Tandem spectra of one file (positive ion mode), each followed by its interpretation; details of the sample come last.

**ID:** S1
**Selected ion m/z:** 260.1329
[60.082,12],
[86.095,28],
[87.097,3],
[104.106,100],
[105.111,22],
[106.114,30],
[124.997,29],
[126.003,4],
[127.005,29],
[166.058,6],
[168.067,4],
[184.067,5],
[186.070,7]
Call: Fragments with one fitting formula: 60.082 C3H10N+. RT 375 s.

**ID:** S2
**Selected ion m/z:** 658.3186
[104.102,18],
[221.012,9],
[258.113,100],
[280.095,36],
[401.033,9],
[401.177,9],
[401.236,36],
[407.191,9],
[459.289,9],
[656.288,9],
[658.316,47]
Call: Tentative formulas, best first: C33H49NNaO11+ 0.16. RT 378 s.

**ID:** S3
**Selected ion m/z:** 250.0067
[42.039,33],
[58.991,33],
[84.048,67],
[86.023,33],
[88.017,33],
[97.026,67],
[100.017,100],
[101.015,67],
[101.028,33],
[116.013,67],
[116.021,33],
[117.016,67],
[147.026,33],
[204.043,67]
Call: Best ion formula, uncertain: C5H10NNaO7P+. Another ion of the same compound would help confirm this. Much of the strong signal is not assigned to this ion. The spectrum may be mixed. RT 395 s.

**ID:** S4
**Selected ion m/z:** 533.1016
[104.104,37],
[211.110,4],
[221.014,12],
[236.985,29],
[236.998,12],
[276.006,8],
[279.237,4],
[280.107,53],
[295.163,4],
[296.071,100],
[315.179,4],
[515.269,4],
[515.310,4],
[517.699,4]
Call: Tentative formulas, best first: C15H27N4O13P2+ 0.20. RT 383 s.

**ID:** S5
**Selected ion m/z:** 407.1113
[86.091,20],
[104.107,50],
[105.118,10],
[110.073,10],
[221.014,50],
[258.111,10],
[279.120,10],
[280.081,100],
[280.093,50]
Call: Fragments with one fitting formula: 104.107 C5H14NO+. RT 373 s.

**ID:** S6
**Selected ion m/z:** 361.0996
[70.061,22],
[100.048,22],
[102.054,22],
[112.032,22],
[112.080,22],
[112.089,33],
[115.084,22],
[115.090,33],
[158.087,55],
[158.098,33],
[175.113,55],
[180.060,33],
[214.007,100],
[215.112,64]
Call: Fragments with one fitting formula: 102.054 C4H8NO2+. The spectrum may be mixed. RT 397 s.

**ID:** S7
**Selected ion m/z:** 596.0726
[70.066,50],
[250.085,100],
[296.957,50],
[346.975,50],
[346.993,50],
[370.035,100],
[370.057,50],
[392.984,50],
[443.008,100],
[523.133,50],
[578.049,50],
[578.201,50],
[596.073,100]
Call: Best ion formula, uncertain: C16H25N5NaO14P2+. Another ion of the same compound would help confirm this. The spectrum may be mixed. RT 408 s.
Fragment ions: 70.066: C4H8N+; 596.073: C16H25N5NaO14P2+ (precursor)

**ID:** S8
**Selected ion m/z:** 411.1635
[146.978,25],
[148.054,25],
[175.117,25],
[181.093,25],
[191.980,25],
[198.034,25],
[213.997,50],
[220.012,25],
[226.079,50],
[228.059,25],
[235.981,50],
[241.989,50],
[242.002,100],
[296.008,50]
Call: The ion is C16H28KN4O6+. Another ion of the same compound would help confirm this. The spectrum may be mixed. RT 402 s.

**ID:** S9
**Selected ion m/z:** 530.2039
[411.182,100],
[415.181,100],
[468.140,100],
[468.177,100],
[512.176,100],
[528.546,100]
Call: Best ion formula, uncertain: C20H36NO15+. Another ion of the same compound would help confirm this. RT 413 s.
Fragment ions: 411.182: C17H31O11+; 415.181: C16H31O12+

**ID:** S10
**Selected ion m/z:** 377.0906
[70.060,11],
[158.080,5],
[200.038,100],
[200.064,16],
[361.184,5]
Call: Tentative formulas, best first: C16H17N4O5S+ 0.18. RT 392 s.

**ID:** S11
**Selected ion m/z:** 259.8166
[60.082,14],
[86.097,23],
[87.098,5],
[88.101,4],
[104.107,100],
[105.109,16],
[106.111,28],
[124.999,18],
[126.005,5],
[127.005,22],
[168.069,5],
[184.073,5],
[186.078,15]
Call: Unknown. The spectrum may be mixed. RT 374 s.

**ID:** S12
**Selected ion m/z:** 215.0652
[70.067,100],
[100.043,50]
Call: Best ion formula, uncertain: C8H11N2O5+. Another ion of the same compound would help confirm this. Much of the strong signal is not assigned to this ion. RT 403 s.

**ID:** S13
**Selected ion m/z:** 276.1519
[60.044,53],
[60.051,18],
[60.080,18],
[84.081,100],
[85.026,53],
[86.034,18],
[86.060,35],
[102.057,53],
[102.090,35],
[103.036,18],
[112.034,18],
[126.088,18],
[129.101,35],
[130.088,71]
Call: Fragments with one fitting formula: 84.081 C5H10N+, 60.080 C3H10N+, 60.044 C2H6NO+. RT 394 s.

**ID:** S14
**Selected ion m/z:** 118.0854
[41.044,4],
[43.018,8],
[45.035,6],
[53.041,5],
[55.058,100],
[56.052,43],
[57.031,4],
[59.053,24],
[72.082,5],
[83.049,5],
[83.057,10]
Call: The ion is C5H12NO2+. A better scan would help confirm this. Much of the strong signal is not assigned to this ion. RT 370 s.

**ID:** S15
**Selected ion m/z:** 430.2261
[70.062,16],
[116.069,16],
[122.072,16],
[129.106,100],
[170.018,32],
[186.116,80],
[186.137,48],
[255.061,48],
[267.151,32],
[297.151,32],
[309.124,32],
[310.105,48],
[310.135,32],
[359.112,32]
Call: C18H32N5O7+; most likely C18H31N5O7 as [M+H]+. No structure assigned. A better scan would help confirm this. RT 401 s.
Fragment ions: 122.072: C6H8N3+; 170.018: C5H4N3O4+; 255.061: C10H11N2O6+; 267.151: C17H19N2O+; 310.135: C9H20N5O7+

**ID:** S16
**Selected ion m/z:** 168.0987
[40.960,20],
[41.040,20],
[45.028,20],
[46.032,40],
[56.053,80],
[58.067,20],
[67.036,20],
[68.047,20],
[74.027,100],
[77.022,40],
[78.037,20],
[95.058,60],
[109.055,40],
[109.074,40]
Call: The ion is C7H15NNaO2+. Another ion of the same compound would help confirm this. Much of the strong signal is not assigned to this ion. RT 366 s.

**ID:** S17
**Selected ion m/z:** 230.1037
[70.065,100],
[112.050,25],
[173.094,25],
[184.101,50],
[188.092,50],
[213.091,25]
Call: Losses from the precursor: C2H2O to 188.092. Fragments with one fitting formula: 70.065 C4H8N+. RT 382 s.

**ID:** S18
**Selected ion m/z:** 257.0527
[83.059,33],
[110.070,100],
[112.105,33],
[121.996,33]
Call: The ion is C8H14KN2O5+. Another ion of the same compound would help confirm this. Much of the strong signal is not assigned to this ion. RT 413 s.

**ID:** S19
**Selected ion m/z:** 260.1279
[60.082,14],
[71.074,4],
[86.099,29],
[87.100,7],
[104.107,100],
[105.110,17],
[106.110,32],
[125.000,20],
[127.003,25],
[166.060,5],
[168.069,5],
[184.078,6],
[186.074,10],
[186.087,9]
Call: Fragments with one fitting formula: 104.107 C5H14NO+, 60.082 C3H10N+. RT 378 s.

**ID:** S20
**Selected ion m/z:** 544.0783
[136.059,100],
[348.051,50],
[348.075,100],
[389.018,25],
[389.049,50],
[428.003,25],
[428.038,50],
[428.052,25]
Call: Tentative formulas, best first: C21H22NO14S+ 0.13. The spectrum may be mixed. RT 391 s.

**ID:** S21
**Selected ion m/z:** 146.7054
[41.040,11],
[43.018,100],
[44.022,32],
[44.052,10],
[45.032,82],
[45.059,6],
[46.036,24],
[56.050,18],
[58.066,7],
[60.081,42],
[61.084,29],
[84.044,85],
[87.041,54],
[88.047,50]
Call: Unknown. RT 365 s.

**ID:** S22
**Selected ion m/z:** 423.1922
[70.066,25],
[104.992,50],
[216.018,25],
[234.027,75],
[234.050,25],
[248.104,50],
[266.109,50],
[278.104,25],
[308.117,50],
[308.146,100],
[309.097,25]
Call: Fragments with one fitting formula: 70.066 C4H8N+. The spectrum may be mixed. RT 395 s.

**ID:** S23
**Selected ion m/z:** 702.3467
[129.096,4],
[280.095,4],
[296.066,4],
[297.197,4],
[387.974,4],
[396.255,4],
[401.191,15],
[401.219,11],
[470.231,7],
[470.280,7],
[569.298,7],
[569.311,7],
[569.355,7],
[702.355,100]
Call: Tentative formulas, best first: C41H47F3N3O4+ 0.12. RT 383 s.

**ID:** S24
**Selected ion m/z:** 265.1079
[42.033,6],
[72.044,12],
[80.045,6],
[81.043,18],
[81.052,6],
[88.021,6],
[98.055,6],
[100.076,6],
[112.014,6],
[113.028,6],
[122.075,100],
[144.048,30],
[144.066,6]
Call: Fragments with one fitting formula: 100.076 C5H10NO+, 72.044 C3H6NO+, 42.033 C2H4N+. RT 378 s.

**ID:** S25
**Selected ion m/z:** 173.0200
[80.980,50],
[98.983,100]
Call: C3H10O6P+; most likely C3H9O6P as [M+H]+. No structure assigned. A better scan would help confirm this. RT 407 s.
Ranked candidates for C3H9O6P [M+H]+: Glycerol 3-phosphate, O=P(O)(O)OCC(O)CO, p=0.28; 1,1-dihydroxypropan-2-yl dihydrogen phosphate, CC(OP(=O)(O)O)C(O)O, p=0.09; 1,3-dihydroxypropyl dihydrogen phosphate, O=P(O)(O)OC(O)CCO, p=0.07; 1-hydroxyethyl hydroxymethyl hydrogen phosphate, CC(O)OP(=O)(O)OCO, p=0.03; something else, p=0.53
Fragment ions: 98.983: H4O4P+ (loss of C3H6O2)

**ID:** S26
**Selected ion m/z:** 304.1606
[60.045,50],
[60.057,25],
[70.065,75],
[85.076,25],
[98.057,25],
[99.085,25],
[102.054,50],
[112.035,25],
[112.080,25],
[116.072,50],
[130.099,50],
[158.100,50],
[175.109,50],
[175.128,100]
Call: Fragments with one fitting formula: 102.054 C4H8NO2+, 85.076 C4H9N2+, 70.065 C4H8N+, 60.045 C2H6NO+. RT 379 s.

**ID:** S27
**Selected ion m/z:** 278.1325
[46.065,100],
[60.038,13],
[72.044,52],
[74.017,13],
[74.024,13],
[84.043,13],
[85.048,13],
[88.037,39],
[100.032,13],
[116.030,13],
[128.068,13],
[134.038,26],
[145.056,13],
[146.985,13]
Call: Fragments with one fitting formula: 74.024 C2H4NO2+, 72.044 C3H6NO+, 46.065 C2H8N+. The spectrum may be mixed. RT 403 s.

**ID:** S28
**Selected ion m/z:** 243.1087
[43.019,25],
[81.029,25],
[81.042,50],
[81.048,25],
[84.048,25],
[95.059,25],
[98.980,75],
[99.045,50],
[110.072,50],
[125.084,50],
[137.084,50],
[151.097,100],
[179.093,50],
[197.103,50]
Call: Losses from the precursor: CH2O2 to 197.103, CH2O2 + H2O to 179.093. The spectrum may be mixed. RT 404 s.

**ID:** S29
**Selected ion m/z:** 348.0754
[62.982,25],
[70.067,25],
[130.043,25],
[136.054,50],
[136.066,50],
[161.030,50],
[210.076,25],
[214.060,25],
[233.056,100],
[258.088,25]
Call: No annotation. RT 412 s.

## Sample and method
Species: Homo sapiens
Instrument: ABI Sciex 6600 TripleTOF
Material: Cultured cells
Strain: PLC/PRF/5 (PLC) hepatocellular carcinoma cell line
Genotype: wild type
This injection: chromatography: HILIC; ACQUITY UPLC BEH Amide (100 x 2.1mm,1.7um)
Title: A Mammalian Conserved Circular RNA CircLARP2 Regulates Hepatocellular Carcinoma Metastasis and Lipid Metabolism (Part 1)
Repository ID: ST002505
